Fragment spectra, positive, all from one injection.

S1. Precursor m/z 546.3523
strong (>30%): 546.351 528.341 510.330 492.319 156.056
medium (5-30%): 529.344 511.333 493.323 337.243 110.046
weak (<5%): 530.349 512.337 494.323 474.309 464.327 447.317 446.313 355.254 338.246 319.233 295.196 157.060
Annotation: Mass differences fit H2O to 528.341, 2 H2O to 510.330, 3 H2O to 492.319. RT = 118 s

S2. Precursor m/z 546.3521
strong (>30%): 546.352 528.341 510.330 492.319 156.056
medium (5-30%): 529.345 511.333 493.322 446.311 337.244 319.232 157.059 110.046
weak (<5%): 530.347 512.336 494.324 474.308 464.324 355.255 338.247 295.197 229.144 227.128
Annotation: Mass differences fit H2O to 528.341, 2 H2O to 510.330, 3 H2O to 492.319. RT = 120 s

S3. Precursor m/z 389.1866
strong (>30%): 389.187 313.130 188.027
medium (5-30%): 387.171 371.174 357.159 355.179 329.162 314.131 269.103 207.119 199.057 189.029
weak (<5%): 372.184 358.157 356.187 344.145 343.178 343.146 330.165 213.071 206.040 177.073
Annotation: Mass differences fit H2O to 371.174, CH4O to 357.159. RT = 120 s

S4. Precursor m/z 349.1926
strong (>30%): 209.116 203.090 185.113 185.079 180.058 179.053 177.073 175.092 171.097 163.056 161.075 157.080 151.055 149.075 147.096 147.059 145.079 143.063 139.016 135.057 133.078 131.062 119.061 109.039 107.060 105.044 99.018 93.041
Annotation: Fragments with one fitting formula: 119.061 C7H7N2+, 109.039 C5H5N2O+, 107.060 C6H7N2+. RT = 120 s

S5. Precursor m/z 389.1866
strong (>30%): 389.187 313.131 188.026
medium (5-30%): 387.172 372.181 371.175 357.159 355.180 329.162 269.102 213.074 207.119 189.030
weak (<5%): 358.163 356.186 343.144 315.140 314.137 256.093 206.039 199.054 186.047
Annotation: Mass differences fit H2O to 371.175, CH4O to 357.159. RT = 121 s

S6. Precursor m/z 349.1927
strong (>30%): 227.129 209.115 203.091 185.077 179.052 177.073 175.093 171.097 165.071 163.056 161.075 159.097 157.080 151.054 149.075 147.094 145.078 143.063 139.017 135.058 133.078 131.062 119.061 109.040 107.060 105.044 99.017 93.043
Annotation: Fragments with one fitting formula: 119.061 C7H7N2+, 109.040 C5H5N2O+. RT = 122 s

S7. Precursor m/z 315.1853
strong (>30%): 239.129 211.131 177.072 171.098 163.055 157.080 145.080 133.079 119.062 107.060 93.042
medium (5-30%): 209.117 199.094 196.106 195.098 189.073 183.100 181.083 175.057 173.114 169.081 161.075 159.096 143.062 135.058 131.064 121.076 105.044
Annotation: Fragments with one fitting formula: 121.076 C7H9N2+, 107.060 C6H7N2+. RT = 122 s

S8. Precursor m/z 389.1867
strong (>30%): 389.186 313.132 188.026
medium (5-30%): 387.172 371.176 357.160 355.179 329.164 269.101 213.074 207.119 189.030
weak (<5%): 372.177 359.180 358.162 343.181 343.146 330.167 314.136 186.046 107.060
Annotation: Tentative formulas, best first: C21H26FN2O4+ (71% of fragment height). Mass differences fit H2O to 371.176, CH4O to 357.160. RT = 123 s

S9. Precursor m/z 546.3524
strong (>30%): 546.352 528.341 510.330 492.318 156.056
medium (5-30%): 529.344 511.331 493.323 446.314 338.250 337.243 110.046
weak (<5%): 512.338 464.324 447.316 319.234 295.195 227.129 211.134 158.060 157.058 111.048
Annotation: Mass differences fit H2O to 528.341, 2 H2O to 510.330. RT = 123 s

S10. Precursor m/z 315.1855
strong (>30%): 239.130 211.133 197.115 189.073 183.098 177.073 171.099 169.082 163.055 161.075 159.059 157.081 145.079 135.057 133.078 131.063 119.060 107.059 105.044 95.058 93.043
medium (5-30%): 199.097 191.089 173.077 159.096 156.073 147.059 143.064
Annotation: Fragments with one fitting formula: 119.060 C7H7N2+, 105.044 C6H5N2+. RT = 123 s

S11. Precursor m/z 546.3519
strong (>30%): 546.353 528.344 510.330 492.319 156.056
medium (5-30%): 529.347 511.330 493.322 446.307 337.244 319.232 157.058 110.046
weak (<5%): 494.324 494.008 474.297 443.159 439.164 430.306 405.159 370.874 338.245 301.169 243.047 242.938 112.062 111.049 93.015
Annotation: Mass differences fit 2 H2O to 510.330, 3 H2O to 492.319. RT = 125 s

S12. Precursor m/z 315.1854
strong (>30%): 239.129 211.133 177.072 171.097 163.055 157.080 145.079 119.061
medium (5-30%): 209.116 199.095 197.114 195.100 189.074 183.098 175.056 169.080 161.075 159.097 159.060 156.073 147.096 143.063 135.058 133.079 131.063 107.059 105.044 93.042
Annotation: Fragments with one fitting formula: 119.061 C7H7N2+, 105.044 C6H5N2+. RT = 134 s

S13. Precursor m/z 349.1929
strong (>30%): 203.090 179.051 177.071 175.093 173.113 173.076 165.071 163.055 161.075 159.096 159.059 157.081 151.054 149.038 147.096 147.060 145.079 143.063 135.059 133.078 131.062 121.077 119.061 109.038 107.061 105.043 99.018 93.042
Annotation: Fragments with one fitting formula: 119.061 C7H7N2+, 107.061 C6H7N2+. RT = 134 s

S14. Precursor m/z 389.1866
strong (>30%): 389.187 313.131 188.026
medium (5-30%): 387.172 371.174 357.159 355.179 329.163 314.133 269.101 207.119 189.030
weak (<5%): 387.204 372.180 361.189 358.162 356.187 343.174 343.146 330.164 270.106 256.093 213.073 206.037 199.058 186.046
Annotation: Tentative formulas, best first: C21H26FN2O4+ (61% of fragment height). Mass differences fit H2O to 371.174, CH4O to 357.159. RT = 135 s

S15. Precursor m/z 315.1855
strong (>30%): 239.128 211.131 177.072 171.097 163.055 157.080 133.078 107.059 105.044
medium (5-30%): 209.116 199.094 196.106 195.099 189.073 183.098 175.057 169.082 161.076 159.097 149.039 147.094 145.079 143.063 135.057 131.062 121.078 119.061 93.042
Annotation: Unassigned. RT = 136 s

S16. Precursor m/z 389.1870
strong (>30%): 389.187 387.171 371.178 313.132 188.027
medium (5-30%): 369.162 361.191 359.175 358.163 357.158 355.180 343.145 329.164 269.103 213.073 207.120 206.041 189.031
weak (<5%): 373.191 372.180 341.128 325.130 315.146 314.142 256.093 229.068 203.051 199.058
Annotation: Mass differences fit C2H6O to 343.145, C2H4O2 to 329.164. RT = 137 s

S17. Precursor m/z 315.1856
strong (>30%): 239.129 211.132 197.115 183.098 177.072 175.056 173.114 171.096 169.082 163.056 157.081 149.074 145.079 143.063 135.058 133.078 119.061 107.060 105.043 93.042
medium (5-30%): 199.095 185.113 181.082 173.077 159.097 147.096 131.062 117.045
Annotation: Fragments with one fitting formula: 119.061 C7H7N2+, 117.045 C7H5N2+. RT = 137 s

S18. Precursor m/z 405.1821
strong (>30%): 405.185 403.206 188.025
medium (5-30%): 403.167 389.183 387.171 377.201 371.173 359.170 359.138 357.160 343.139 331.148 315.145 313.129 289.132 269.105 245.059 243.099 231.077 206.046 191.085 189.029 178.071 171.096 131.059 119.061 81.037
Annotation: Mass differences fit H2O to 387.171. Fragments with one fitting formula: 119.061 C7H7N2+. RT = 138 s

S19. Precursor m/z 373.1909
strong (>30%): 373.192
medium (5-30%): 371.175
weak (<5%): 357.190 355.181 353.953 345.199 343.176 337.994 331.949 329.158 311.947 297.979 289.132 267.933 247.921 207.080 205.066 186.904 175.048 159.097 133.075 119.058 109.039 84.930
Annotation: Fragments with one fitting formula: 133.075 C8H9N2+, 109.039 C5H5N2O+. RT = 138 s

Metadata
Instrument: maXis
Preparation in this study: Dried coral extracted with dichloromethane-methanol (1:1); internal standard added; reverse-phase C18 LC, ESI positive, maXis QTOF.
Extract: dichloromethane-methanol (1:1)
Run type: standard
Method: C18 reverse phase, ESI positive, maXis
Data set: Sarcophyton coral samples from Palau
